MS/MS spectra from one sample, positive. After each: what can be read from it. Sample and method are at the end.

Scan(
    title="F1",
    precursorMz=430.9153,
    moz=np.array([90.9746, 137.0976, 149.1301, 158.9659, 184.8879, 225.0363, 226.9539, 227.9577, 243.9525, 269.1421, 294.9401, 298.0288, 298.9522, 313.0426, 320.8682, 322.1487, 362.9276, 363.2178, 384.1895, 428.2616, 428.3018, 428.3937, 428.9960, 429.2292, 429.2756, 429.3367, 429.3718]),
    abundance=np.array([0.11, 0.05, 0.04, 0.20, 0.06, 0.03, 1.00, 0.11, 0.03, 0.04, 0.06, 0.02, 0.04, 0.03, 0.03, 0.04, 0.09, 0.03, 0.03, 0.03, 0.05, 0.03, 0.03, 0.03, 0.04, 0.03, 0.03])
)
Reads as inorganic or metal-containing ion. (p = 0.80). Observed at 872 s.

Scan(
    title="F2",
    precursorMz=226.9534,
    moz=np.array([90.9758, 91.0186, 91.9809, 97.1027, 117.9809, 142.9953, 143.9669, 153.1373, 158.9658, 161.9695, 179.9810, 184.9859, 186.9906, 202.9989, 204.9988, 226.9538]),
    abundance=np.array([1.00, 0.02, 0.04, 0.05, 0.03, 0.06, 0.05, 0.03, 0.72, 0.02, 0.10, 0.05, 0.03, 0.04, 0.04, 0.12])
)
Reads as inorganic or metal-containing ion. (p = 0.80). Observed at 873 s.

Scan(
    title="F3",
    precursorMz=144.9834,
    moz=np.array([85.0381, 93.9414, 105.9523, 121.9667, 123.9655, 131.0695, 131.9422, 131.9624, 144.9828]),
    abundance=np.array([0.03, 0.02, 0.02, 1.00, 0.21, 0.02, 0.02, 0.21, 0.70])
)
Reads as inorganic or metal-containing ion. (p = 0.80). Observed at 873 s.

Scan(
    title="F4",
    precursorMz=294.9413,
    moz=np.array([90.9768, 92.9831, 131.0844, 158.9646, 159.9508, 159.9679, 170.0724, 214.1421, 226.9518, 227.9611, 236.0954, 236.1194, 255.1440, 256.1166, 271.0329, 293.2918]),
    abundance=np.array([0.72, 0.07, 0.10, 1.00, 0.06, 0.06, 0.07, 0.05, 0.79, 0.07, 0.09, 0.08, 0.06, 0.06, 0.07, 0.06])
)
Likely salt cluster ion: C4O4F6Na3+. (p = 0.97). Observed at 873 s.

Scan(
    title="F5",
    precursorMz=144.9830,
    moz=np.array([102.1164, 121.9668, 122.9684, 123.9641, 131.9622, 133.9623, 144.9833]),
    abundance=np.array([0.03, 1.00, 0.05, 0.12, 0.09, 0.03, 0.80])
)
Reads as inorganic or metal-containing ion. (p = 0.80). Observed at 874 s.

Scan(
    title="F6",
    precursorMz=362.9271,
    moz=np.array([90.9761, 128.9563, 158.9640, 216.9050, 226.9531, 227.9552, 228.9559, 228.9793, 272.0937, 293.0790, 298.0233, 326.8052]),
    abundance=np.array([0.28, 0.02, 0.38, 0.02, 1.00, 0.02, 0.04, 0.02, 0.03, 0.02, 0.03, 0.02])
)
Reads as inorganic or metal-containing ion. (p = 0.80). Observed at 875 s.

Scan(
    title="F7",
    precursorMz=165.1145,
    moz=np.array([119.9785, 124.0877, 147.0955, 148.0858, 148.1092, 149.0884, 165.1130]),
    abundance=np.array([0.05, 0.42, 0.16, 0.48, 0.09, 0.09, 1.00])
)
Ion formula C8H13N4+; adduct and structure open. This scan alone may not settle the call. Observed at 876 s.

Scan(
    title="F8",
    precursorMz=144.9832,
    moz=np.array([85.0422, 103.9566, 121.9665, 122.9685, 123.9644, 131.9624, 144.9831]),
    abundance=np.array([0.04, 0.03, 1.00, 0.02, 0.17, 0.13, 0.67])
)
Reads as inorganic or metal-containing ion. (p = 0.80). Observed at 876 s.

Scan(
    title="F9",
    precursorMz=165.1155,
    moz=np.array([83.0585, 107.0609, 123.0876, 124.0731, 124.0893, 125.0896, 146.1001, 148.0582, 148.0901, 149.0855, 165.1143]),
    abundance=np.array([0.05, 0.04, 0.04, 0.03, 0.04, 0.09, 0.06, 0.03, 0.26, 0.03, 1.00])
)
Tentative composition C8H13N4+. This scan alone may not settle the call. Observed at 877 s.

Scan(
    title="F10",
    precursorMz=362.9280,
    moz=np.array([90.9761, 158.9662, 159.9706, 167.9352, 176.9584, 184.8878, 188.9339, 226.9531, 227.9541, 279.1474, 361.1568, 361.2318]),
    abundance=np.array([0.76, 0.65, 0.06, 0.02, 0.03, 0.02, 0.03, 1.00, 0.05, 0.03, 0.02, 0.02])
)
Reads as inorganic or metal-containing ion. (p = 0.80). Observed at 878 s.

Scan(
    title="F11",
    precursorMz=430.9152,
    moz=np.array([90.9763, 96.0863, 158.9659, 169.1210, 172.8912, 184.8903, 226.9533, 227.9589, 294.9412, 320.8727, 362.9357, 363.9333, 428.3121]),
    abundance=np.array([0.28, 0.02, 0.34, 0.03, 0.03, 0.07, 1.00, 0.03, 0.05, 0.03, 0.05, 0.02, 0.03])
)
Reads as inorganic or metal-containing ion. (p = 0.80). Observed at 878 s.

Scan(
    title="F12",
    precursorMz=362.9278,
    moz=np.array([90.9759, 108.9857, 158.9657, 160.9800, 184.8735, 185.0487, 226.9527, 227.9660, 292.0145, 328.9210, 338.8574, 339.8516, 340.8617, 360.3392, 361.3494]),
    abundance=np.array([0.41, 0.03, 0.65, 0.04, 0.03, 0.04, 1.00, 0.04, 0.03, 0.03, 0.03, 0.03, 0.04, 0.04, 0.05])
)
Reads as inorganic or metal-containing ion. (p = 0.80). Observed at 879 s.

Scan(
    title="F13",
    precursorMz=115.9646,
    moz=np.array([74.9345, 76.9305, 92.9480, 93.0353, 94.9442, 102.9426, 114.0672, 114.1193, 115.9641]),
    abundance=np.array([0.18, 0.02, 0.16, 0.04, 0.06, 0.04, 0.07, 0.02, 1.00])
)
Reads as inorganic or metal-containing ion. This scan alone may not settle the call. (p = 0.76). Observed at 880 s.

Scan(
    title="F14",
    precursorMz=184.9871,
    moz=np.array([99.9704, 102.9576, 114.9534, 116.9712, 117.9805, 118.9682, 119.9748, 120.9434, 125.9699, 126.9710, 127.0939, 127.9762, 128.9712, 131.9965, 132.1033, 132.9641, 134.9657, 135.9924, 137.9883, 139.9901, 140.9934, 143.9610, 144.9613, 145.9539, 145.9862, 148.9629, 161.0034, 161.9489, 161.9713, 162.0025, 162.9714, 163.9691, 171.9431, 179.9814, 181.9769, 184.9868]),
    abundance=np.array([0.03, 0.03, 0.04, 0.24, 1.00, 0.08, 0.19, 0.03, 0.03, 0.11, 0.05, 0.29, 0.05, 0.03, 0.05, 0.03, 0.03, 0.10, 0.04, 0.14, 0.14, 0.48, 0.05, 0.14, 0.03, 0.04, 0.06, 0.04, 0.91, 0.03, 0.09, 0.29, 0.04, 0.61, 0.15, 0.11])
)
Reads as inorganic or metal-containing ion. (p = 0.80). Observed at 880 s.

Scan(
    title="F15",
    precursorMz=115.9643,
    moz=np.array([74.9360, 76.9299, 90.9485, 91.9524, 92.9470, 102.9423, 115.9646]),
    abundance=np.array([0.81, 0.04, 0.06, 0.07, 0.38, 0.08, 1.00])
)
Reads as inorganic or metal-containing ion. This scan alone may not settle the call. (p = 0.78). Observed at 881 s.

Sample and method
Sample origin: Mus musculus
MS platform: maXis
Preparation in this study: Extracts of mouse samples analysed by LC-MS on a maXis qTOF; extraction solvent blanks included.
Model: MUP-uPA
Genotype: Rag1 knockout
Study: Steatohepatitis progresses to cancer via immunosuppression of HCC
